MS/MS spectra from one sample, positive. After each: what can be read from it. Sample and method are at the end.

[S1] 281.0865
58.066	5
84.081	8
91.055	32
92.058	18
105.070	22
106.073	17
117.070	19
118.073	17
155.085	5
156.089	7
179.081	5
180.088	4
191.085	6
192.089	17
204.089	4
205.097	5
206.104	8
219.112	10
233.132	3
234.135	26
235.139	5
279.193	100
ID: Small ions: 91.055 C7H7+, 84.081 C5H10N+. Often a marker: 91.055 (benzyl or tropylium); isomers are possible. Formula: undetermined. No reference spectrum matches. Retention time: 150 s.

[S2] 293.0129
58.066	37	C3H8N+
84.081	10
91.055	100	C7H7+
101.060	10	C5H9O2+
105.070	69
117.070	63
121.029	7	C7H5O2+
129.070	9
155.085	17
178.078	10
179.085	11
191.085	43
192.091	8
203.086	8
204.093	12
205.101	22
218.109	21
233.132	79
234.136	8
273.117	8
276.174	9
293.013	99	C9H10N4NaO2S2+ precursor
ID: Tentatively sulfamethizole, Cc1nnc(NS(=O)(=O)c2ccc(N)cc2)s1 or a related isomer (C9H10N4O2S2, [M+Na]+). This ion alone may not settle the call. Confidence 0.52. Retention time: 154 s.

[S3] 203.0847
60.045	1
84.045	1
95.061	1
96.045	1
98.060	1
108.045	1
122.071	1
126.055	2
138.055	2
144.066	2
145.065	1
155.060	1
165.070	1	C13H9+
178.078	1	C14H10+•
186.033	1
186.076	1
189.070	2	C15H9+
190.078	9	C15H10+•
203.085	100	C16H11+ precursor
ID: Best ion formula, uncertain: C16H11+. May be an in-source fragment. Confidence 0.84. Retention time: 151 s.

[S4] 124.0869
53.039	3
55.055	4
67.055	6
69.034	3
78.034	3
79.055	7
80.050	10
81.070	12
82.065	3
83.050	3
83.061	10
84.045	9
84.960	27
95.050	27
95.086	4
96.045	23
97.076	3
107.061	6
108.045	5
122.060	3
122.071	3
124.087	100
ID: Ion formula C6H10N3+; adduct and structure open. Retention time: 157 s.

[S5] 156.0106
65.039	21	C5H5+
67.055	3
68.050	11	C4H6N+
71.941	5
72.938	76
74.938	23
80.050	3
90.948	12
92.050	40	C6H6N+
92.948	3
97.065	3
108.045	47	C6H6NO+
109.048	3
109.101	3
110.060	9
112.967	3
113.964	100	C3NO2S+
115.964	50
131.974	11
133.975	4
153.070	3
156.011	3	C6H6NO2S+ precursor
ID: Ion C6H6NO2S+, likely [M+H]+ of C6H5NO2S; structure open. Confidence 0.80. Retention time: 154 s.

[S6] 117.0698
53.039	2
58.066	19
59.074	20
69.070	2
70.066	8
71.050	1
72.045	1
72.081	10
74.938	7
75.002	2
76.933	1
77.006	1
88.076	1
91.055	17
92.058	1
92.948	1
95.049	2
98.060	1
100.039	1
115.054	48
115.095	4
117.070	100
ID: Small ions: 115.054 C9H7+, 91.055 C7H7+. Often a marker: 91.055 (benzyl or tropylium); isomers are possible. Formula: undetermined. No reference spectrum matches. Retention time: 150 s.

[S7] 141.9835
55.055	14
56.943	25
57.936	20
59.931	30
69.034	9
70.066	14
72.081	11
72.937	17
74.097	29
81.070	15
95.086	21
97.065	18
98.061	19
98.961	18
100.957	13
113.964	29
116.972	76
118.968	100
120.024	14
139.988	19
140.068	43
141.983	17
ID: Likely inorganic or metal-containing ion. A better scan would help confirm this. Confidence 0.78. Retention time: 156 s.

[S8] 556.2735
70.066	27	C4H8N+
72.081	13	C4H10N+
84.045	11	C4H6NO+
84.081	31	C5H10N+
86.097	32	C5H12N+
87.044	4	C4H7O2+
89.060	21	C4H9O2+
91.055	29	C7H7+
105.070	18	C8H9+
108.045	9	C6H6NO+
110.071	17	C5H8N3+
117.070	19	C9H9+
120.081	15	C8H10N+
129.102	15	C6H13N2O+
133.086	10	C6H13O3+
136.077	6	C8H10NO+
156.012	15
191.085	10	C15H11+
205.100	4
233.132	20
278.190	100
279.194	21
ID: Best ion formula, uncertain: C23H38N7O9+. The call may need more than this one scan. Confidence 0.66. Retention time: 154 s.

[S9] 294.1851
58.066	34	C3H8N+ dimethyliminium
91.055	96	C7H7+ benzyl/tropylium
92.058	10
101.060	9
105.070	72	C8H9+
106.073	9
117.070	66	C9H9+
118.073	8
129.070	7	C10H9+
155.085	17	C12H11+
178.078	10
179.085	8	C14H11+
191.086	36	C15H11+
192.089	9
203.085	9
204.093	8
205.101	18	C16H13+ (*C=C1c2ccccc2CCc2ccccc21)
218.109	21	C17H14+•
233.132	100	C18H17+ (*CCC=C1c2ccccc2CCc2ccccc21)
234.135	24
292.205	23
294.184	61	C20H24NO+ precursor
ID: Likely Amitriptylinoxide, C[N+](C)([O-])CCC=C1c2ccccc2CCc2ccccc21 (C20H23NO, [M+H]+). Class: Dibenzocycloheptenes. Confidence 0.81. Retention time: 153 s.
Candidates for C20H23NO [M+H]+, with the chance of each: Amitriptylinoxide, C[N+](C)([O-])CCC=C1c2ccccc2CCc2ccccc21: 0.81; none of these: 0.19

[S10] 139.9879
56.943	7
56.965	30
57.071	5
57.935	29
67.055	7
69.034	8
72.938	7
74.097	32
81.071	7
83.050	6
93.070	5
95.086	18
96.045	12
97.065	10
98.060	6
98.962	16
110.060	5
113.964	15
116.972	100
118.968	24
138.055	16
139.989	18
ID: Likely inorganic or metal-containing ion. A better scan would help confirm this. Confidence 0.78. Retention time: 153 s.

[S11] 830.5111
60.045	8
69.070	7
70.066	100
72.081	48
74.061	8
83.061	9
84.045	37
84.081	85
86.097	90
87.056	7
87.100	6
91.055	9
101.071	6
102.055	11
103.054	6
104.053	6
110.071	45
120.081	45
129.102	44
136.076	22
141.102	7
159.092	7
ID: Small ions: 159.092 C10H11N2+, 141.102 C7H13N2O+, 136.076 C8H10NO+, 129.102 C6H13N2O+, 120.081 C8H10N+, 110.071 C5H8N3+, 103.054 C8H7+, 102.055 C4H8NO2+, 101.071 C4H9N2O+, 91.055 C7H7+, 87.056 C3H7N2O+, 86.097 C5H12N+, 84.081 C5H10N+, 84.045 C4H6NO+, 83.061 C4H7N2+, 74.061 C3H8NO+, 72.081 C4H10N+, 70.066 C4H8N+, 69.070 C5H9+. Often a marker: 136.076 (tyrosine immonium), 120.081 (phenylalanine immonium), 110.071 (histidine immonium); isomers are possible. Formula: undetermined. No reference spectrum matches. Retention time: 155 s.

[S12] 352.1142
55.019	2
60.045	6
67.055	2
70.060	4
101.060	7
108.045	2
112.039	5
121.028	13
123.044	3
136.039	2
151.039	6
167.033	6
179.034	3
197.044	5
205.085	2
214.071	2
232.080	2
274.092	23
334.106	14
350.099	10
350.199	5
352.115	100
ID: Likely calcium adduct ion: CaC11H24N2O8+. Confidence 0.50. Retention time: 158 s.

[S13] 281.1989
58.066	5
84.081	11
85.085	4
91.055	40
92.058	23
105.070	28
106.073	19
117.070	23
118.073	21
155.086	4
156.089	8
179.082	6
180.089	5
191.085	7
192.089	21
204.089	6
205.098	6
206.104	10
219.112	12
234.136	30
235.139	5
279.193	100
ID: Small ions: 117.070 C9H9+, 105.070 C8H9+, 91.055 C7H7+, 84.081 C5H10N+. Often a marker: 91.055 (benzyl or tropylium); isomers are possible. Formula: undetermined. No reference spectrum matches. Retention time: 151 s.

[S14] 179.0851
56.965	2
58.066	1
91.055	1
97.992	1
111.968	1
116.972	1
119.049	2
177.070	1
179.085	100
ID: Best ion formula, uncertain: C14H11+. A better scan would help confirm this. Retention time: 150 s.

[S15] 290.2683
56.050	9	C3H6N+
57.071	10	C4H9+
58.066	7	C3H8N+
68.050	4	C4H6N+
71.086	6	C5H11+
74.061	9	C3H8NO+
88.076	36	C4H10NO+
92.050	9
105.070	3	C8H9+
106.087	5	C4H12NO2+
108.045	18
116.071	6	C5H10NO2+
118.086	6	C5H12NO2+
121.028	4
122.081	6	C4H12NO3+
158.007	24
242.247	34	C15H32NO+
243.251	6
273.118	4
288.253	9
288.289	12
290.268	100	C16H36NO3+ precursor
ID: Best ion formula, uncertain: C16H36NO3+. Confidence 0.81. Retention time: 159 s.
Candidates for C16H36NO3 [M]+, with the chance of each: dodecyl-hydroxy-bis(2-hydroxyethyl)azanium, CCCCCCCCCCCC[N+](O)(CCO)CCO: 0.23; none of these: 0.77

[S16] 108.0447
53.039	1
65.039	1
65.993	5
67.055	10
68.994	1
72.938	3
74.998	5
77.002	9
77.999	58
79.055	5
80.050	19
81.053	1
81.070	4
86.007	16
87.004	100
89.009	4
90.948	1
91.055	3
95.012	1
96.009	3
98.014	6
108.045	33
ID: Best ion formula, uncertain: C6H6NO+. May be an in-source fragment. Much of the strong signal is not assigned to this ion. Retention time: 155 s.

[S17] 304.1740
55.055	2
67.055	1
69.034	11	C4H5O+ (*C(=O)C(=C)C)
69.070	1
81.070	4
83.086	1
91.055	1
95.086	3
97.065	1
109.101	2
113.060	100	C6H9O2+ (*CCOC(=O)C(=C)C)
114.063	4
121.101	1
156.991	4
167.994	2
168.991	8
175.001	7
184.985	3
244.082	1
281.115	5
ID: Likely C=C(C)C(=O)OCCOCCOCCOC(=O)C(=C)C (C14H22O6, [M+NH4]+). Confidence 0.72. Retention time: 158 s.
Candidates for C14H22O6 [M+NH4]+, with the chance of each: C=C(C)C(=O)OCCOCCOCCOC(=O)C(=C)C: 0.72; none of these: 0.28

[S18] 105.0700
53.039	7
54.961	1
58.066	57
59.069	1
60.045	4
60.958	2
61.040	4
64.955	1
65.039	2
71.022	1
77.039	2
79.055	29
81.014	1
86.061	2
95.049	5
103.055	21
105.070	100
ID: Ion formula C8H9+; adduct and structure open. Retention time: 150 s.

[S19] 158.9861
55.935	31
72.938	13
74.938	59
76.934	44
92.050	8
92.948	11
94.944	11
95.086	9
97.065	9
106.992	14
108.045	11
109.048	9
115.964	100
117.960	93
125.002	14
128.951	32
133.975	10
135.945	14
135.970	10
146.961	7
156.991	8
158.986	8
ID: Likely inorganic or metal-containing ion. Confidence 0.80. Retention time: 153 s.

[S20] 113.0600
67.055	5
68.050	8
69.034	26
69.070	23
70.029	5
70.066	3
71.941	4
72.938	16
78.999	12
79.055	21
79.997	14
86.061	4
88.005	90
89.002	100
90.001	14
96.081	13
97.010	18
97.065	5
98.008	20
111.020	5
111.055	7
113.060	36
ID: Ion formula C6H9O2+; adduct and structure open. May be an in-source fragment. Much of the strong signal is not assigned to this ion. Retention time: 156 s.

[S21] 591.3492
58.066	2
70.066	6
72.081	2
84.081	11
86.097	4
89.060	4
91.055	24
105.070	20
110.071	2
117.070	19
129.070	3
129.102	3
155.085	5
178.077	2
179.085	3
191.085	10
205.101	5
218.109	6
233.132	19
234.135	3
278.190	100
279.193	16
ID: Small ions: 117.070 C9H9+, 105.070 C8H9+, 91.055 C7H7+, 84.081 C5H10N+, 70.066 C4H8N+. Often a marker: 91.055 (benzyl or tropylium); isomers are possible. Formula: undetermined. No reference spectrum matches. Retention time: 151 s.

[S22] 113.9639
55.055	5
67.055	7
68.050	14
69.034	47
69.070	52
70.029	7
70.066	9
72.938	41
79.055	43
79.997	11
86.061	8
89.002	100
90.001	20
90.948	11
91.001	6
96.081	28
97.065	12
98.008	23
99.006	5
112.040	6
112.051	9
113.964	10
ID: Formula: undetermined. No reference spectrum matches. Retention time: 153 s.

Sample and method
Species: Mus musculus
MS platform: Q Exactive
Study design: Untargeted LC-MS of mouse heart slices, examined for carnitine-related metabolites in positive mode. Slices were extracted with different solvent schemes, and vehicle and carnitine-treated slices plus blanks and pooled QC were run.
Method: C8 column, positive mode, Q Exactive
Run type: standard
Data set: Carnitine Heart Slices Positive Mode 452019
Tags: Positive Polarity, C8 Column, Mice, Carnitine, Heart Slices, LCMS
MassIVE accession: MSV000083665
